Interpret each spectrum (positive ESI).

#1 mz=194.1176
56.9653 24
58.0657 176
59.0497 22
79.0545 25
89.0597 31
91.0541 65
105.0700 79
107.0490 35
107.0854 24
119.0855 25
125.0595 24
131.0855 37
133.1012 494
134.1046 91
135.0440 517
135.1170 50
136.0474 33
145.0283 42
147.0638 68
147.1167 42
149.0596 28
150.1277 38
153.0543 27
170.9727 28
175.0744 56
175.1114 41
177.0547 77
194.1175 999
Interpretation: Likely formula C11H15NO2 ([M+H]+, ion C11H16NO2+). Observed at 2.1 min.
Peak formulas, by exact mass: 58.0657 C3H8N+ | 59.0497 C3H7O+ | 79.0545 C6H7+ | 91.0541 C7H7+ | 105.0700 C8H9+ (C3H7NO2 lost) | 107.0490 C7H7O+ (C4H9NO lost) | 107.0854 C8H11+ (C3H5NO2 lost) | 119.0855 C9H11+ (C2H5NO2 lost) | 125.0595 C7H9O2+ (C4H7N lost) | 131.0855 C10H11+ (CH5NO2 lost) | 133.1012 C10H13+ (CH3NO2 lost) | 135.0440 C8H7O2+ (C3H9N lost) | 135.1170 C10H15+ (CHNO2 lost) | 149.0596 C9H9O2+ (C2H7N lost) | 150.1277 C10H16N+ (CO2 lost) | 194.1175 C11H16NO2+ (precursor)

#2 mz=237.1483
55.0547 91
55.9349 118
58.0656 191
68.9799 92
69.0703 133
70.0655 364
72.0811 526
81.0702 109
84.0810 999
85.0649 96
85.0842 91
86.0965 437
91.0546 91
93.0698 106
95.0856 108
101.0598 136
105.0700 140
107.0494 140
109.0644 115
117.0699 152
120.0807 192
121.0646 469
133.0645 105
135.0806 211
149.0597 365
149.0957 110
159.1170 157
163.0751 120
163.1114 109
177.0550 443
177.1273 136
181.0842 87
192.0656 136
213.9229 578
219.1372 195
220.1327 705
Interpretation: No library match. No formula scored well. Neutral losses: H2O to 219.1372, C2H4O2 to 177.1273. Fragments with one fitting formula: 159.1170 C12H15+, 117.0699 C9H9+, 105.0700 C8H9+, 95.0856 C7H11+, 93.0698 C7H9+, 91.0546 C7H7+, 86.0965 C5H12N+, 84.0810 C5H10N+, 81.0702 C6H9+, 72.0811 C4H10N+, 70.0655 C4H8N+, 69.0703 C5H9+, 58.0656 C3H8N+, 55.0547 C4H7+. Possible markers: 86.0965 (leucine or isoleucine immonium), 84.0810 (lysine or pipecolate immonium), 70.0655 (proline immonium). Observed at 2.1 min.

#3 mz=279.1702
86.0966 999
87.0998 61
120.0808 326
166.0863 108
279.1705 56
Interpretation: Tentatively H-Leu-Phe-OH, CC(C)CC(N)C(=O)NC(Cc1ccccc1)C(=O)O or a related isomer (C15H22N2O3, [M+H]+). Observed at 2.3 min.
Peak formulas, by exact mass: 86.0966 C5H12N+ | 120.0808 C8H10N+ | 166.0863 C9H12NO2+ | 279.1705 C15H23N2O3+ (precursor)
Ranked candidates for C15H22N2O3 [M+H]+: H-Leu-Phe-OH, CC(C)CC(N)C(=O)NC(Cc1ccccc1)C(=O)O (0.53) | H-Ile-Phe, CCC(C)C(N)C(=O)NC(Cc1ccccc1)C(=O)O (0.06) | something else (0.41)

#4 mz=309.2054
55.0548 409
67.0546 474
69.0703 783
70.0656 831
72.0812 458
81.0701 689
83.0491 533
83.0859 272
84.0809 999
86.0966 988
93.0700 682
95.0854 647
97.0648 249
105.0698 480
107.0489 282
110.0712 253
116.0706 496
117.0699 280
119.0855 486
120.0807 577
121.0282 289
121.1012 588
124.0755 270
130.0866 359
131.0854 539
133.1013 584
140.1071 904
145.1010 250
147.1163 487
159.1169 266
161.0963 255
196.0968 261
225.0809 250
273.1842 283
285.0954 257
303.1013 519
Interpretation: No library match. No formula scored well. Neutral losses: 2 H2O to 273.1842. Fragments with one fitting formula: 159.1169 C12H15+, 147.1163 C11H15+, 145.1010 C11H13+, 133.1013 C10H13+, 131.0854 C10H11+, 130.0866 C6H12NO2+, 120.0807 C8H10N+, 119.0855 C9H11+, 117.0699 C9H9+, 116.0706 C5H10NO2+, 105.0698 C8H9+, 95.0854 C7H11+, 93.0700 C7H9+, 86.0966 C5H12N+, 84.0809 C5H10N+, 83.0859 C6H11+, 81.0701 C6H9+, 72.0812 C4H10N+, 70.0656 C4H8N+, 69.0703 C5H9+, 67.0546 C5H7+, 55.0548 C4H7+. Possible markers: 120.0807 (phenylalanine immonium), 86.0966 (leucine or isoleucine immonium), 84.0809 (lysine or pipecolate immonium). Observed at 2.3 min.

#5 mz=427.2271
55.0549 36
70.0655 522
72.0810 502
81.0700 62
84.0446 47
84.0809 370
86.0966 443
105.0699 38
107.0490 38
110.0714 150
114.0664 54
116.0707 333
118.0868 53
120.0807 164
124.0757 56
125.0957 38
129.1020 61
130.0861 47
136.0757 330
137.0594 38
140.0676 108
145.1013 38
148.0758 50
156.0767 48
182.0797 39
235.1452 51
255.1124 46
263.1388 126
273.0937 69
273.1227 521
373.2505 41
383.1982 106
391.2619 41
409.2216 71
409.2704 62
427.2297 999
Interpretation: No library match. No formula scored well. Fragments with one fitting formula: 145.1013 C11H13+, 120.0807 C8H10N+, 118.0868 C5H12NO2+, 116.0707 C5H10NO2+, 105.0699 C8H9+, 86.0966 C5H12N+, 84.0809 C5H10N+, 84.0446 C4H6NO+, 81.0700 C6H9+, 72.0810 C4H10N+, 70.0655 C4H8N+, 55.0549 C4H7+. Possible markers: 120.0807 (phenylalanine immonium), 86.0966 (leucine or isoleucine immonium), 84.0809 (lysine or pipecolate immonium). Observed at 2.4 min.

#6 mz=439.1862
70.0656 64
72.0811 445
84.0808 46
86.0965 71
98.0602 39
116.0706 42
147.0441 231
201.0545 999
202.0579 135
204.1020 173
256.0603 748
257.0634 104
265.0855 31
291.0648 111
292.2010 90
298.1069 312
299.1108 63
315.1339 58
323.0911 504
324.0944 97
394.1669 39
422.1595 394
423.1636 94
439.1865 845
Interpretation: Likely formula C24H26N2O6 ([M+H]+, ion C24H27N2O6+). Observed at 2.5 min.
Peak formulas, by exact mass: 70.0656 C4H8N+ | 72.0811 C4H10N+ | 84.0808 C5H10N+ | 86.0965 C5H12N+ | 116.0706 C5H10NO2+ | 147.0441 C9H7O2+ | 201.0545 C12H9O3+ | 204.1020 C12H14NO2+ | 256.0603 C14H10NO4+ | 291.0648 C18H11O4+ | 298.1069 C17H16NO4+ | 315.1339 C17H19N2O4+ | 323.0911 C19H15O5+ | 422.1595 C24H24NO6+ (NH3 lost) | 439.1865 C24H27N2O6+ (precursor)

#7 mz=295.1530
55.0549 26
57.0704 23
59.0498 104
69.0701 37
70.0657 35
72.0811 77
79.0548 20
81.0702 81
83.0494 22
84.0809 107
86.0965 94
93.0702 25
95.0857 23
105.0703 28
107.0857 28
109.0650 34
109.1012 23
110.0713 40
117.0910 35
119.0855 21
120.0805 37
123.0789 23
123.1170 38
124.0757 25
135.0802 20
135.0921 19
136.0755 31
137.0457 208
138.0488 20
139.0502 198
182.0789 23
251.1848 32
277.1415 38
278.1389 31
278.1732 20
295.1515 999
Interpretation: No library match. No formula scored well. Neutral losses: H2O to 277.1415. Fragments with one fitting formula: 123.1170 C9H15+, 120.0805 C8H10N+, 119.0855 C9H11+, 109.1012 C8H13+, 107.0857 C8H11+, 105.0703 C8H9+, 95.0857 C7H11+, 93.0702 C7H9+, 86.0965 C5H12N+, 84.0809 C5H10N+, 81.0702 C6H9+, 79.0548 C6H7+, 72.0811 C4H10N+, 70.0657 C4H8N+, 69.0701 C5H9+, 59.0498 C3H7O+, 57.0704 C4H9+, 55.0549 C4H7+. Possible markers: 120.0805 (phenylalanine immonium), 86.0965 (leucine or isoleucine immonium), 84.0809 (lysine or pipecolate immonium). Observed at 2.5 min.

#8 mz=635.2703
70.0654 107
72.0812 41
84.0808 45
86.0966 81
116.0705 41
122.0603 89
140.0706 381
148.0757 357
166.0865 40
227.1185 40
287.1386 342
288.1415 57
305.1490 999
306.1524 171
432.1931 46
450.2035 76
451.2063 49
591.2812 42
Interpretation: Likely formula C33H38N4O9 ([M+H]+, ion C33H39N4O9+). This scan alone may not settle the call. Observed at 2.6 min.
Peak formulas, by exact mass: 70.0654 C4H8N+ | 72.0812 C4H10N+ | 84.0808 C5H10N+ | 86.0966 C5H12N+ | 116.0705 C5H10NO2+ | 122.0603 C7H8NO+ | 140.0706 C7H10NO2+ | 148.0757 C9H10NO+ | 166.0865 C9H12NO2+ | 227.1185 C14H15N2O+ | 287.1386 C16H19N2O3+ | 305.1490 C16H21N2O4+ | 432.1931 C25H26N3O4+ | 451.2063 C22H31N2O8+ | 591.2812 C32H39N4O7+ (CO2 lost)

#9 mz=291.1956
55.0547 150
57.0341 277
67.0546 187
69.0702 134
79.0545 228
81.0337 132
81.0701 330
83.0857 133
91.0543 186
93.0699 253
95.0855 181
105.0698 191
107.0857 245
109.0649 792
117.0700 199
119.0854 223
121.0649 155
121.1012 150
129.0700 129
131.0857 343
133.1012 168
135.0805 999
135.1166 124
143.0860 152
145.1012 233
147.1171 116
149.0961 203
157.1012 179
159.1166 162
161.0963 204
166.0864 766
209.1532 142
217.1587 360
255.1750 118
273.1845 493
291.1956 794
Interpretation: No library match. No formula scored well. Neutral losses: H2O to 273.1845, 2 H2O to 255.1750. Fragments with one fitting formula: 159.1166 C12H15+, 157.1012 C12H13+, 147.1171 C11H15+, 145.1012 C11H13+, 143.0860 C11H11+, 135.1166 C10H15+, 133.1012 C10H13+, 131.0857 C10H11+, 129.0700 C10H9+, 119.0854 C9H11+, 117.0700 C9H9+, 107.0857 C8H11+, 105.0698 C8H9+, 95.0855 C7H11+, 93.0699 C7H9+, 91.0543 C7H7+, 83.0857 C6H11+, 81.0701 C6H9+, 79.0545 C6H7+, 69.0702 C5H9+, 67.0546 C5H7+, 57.0341 C3H5O+, 55.0547 C4H7+. Possible markers: 91.0543 (benzyl or tropylium). Observed at 2.6 min.

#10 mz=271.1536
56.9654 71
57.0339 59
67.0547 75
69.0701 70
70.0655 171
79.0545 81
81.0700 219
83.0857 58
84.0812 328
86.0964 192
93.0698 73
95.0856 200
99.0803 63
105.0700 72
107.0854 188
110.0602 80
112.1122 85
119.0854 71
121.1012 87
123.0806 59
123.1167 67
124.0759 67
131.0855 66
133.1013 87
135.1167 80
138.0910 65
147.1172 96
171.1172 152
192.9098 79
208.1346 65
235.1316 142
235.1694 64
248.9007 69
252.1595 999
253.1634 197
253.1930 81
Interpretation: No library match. No formula scored well. Neutral losses: 2 H2O to 235.1316. Fragments with one fitting formula: 171.1172 C13H15+, 147.1172 C11H15+, 135.1167 C10H15+, 133.1013 C10H13+, 123.1167 C9H15+, 119.0854 C9H11+, 112.1122 C7H14N+, 107.0854 C8H11+, 105.0700 C8H9+, 95.0856 C7H11+, 93.0698 C7H9+, 86.0964 C5H12N+, 84.0812 C5H10N+, 83.0857 C6H11+, 81.0700 C6H9+, 79.0545 C6H7+, 70.0655 C4H8N+, 69.0701 C5H9+, 67.0547 C5H7+, 57.0339 C3H5O+. Possible markers: 86.0964 (leucine or isoleucine immonium), 84.0812 (lysine or pipecolate immonium), 70.0655 (proline immonium). Observed at 2.6 min.

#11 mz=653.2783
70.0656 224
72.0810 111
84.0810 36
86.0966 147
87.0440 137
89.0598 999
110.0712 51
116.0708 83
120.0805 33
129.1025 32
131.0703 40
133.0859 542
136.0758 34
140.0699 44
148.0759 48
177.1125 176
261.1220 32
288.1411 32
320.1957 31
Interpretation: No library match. No formula scored well. Fragments with one fitting formula: 116.0708 C5H10NO2+, 89.0598 C4H9O2+, 87.0440 C4H7O2+, 86.0966 C5H12N+, 72.0810 C4H10N+, 70.0656 C4H8N+. Possible markers: 89.0598 (polyethylene glycol unit), 70.0656 (proline immonium). Observed at 2.6 min.

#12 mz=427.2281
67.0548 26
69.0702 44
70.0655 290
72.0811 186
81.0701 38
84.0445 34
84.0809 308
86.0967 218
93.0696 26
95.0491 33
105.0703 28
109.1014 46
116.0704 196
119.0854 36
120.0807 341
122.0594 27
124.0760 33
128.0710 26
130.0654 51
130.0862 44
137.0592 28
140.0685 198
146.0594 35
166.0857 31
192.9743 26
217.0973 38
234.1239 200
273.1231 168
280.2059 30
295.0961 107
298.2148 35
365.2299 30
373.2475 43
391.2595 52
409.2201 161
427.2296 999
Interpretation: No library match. No formula scored well. Fragments with one fitting formula: 130.0654 C9H8N+, 128.0710 C6H10NO2+, 124.0760 C7H10NO+, 120.0807 C8H10N+, 119.0854 C9H11+, 116.0704 C5H10NO2+, 109.1014 C8H13+, 105.0703 C8H9+, 93.0696 C7H9+, 86.0967 C5H12N+, 84.0809 C5H10N+, 84.0445 C4H6NO+, 81.0701 C6H9+, 72.0811 C4H10N+, 70.0655 C4H8N+, 69.0702 C5H9+, 67.0548 C5H7+. Possible markers: 120.0807 (phenylalanine immonium), 86.0967 (leucine or isoleucine immonium), 84.0809 (lysine or pipecolate immonium). Observed at 2.6 min.

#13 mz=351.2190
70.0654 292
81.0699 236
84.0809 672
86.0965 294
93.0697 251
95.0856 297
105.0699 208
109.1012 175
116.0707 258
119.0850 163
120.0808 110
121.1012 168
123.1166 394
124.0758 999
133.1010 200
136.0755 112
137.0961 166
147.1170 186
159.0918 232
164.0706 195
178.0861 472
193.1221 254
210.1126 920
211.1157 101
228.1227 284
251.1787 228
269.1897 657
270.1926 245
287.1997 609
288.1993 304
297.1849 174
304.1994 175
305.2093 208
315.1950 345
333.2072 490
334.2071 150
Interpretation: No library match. No formula scored well. Neutral losses: H2O to 333.2072. Fragments with one fitting formula: 159.0918 C10H11N2+, 147.1170 C11H15+, 133.1010 C10H13+, 123.1166 C9H15+, 120.0808 C8H10N+, 119.0850 C9H11+, 116.0707 C5H10NO2+, 109.1012 C8H13+, 105.0699 C8H9+, 95.0856 C7H11+, 93.0697 C7H9+, 86.0965 C5H12N+, 84.0809 C5H10N+, 81.0699 C6H9+, 70.0654 C4H8N+. Possible markers: 159.0918 (tryptophan immonium), 86.0965 (leucine or isoleucine immonium), 84.0809 (lysine or pipecolate immonium). Observed at 2.7 min.

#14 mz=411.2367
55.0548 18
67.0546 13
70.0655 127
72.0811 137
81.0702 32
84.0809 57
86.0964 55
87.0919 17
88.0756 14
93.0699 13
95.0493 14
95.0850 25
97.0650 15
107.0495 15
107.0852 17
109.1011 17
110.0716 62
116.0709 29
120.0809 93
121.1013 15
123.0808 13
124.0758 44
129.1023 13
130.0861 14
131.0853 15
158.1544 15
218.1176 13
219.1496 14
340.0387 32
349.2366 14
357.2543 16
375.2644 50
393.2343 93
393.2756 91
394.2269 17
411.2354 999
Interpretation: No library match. No formula scored well. Fragments with one fitting formula: 158.1544 C9H20NO+, 131.0853 C10H11+, 120.0809 C8H10N+, 116.0709 C5H10NO2+, 109.1011 C8H13+, 107.0852 C8H11+, 107.0495 C7H7O+, 95.0850 C7H11+, 93.0699 C7H9+, 88.0756 C4H10NO+, 87.0919 C4H11N2+, 86.0964 C5H12N+, 84.0809 C5H10N+, 81.0702 C6H9+, 72.0811 C4H10N+, 70.0655 C4H8N+, 67.0546 C5H7+, 55.0548 C4H7+. Possible markers: 120.0809 (phenylalanine immonium), 86.0964 (leucine or isoleucine immonium), 84.0809 (lysine or pipecolate immonium). Observed at 2.8 min.

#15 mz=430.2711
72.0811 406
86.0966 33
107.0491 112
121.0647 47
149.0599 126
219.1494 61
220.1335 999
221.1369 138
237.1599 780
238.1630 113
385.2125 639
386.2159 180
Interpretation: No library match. Candidate ion formulas, none certain: C24H36N3O4+ (score 0.10, explains 86%). Neutral losses: C2H7N to 385.2125. Fragments with one fitting formula: 72.0811 C4H10N+. Observed at 2.8 min.

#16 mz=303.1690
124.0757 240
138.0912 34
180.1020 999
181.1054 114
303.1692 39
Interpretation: Ion formula probably C17H23N2O3+. Observed at 3.0 min.
Peak formulas, by exact mass: 124.0757 C7H10NO+ | 180.1020 C10H14NO2+ | 303.1692 C17H23N2O3+ (precursor)

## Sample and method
Sample origin: Mus musculus
MS platform: Q Exactive
Study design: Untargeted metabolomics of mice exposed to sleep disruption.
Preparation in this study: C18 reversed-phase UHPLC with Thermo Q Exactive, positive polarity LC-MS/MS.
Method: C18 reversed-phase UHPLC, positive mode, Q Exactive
Treatment: sleep disruption (group not specified)
Strain: C57BL/6N
Study: ONR MouseStudy
Keywords: Sleep disruption
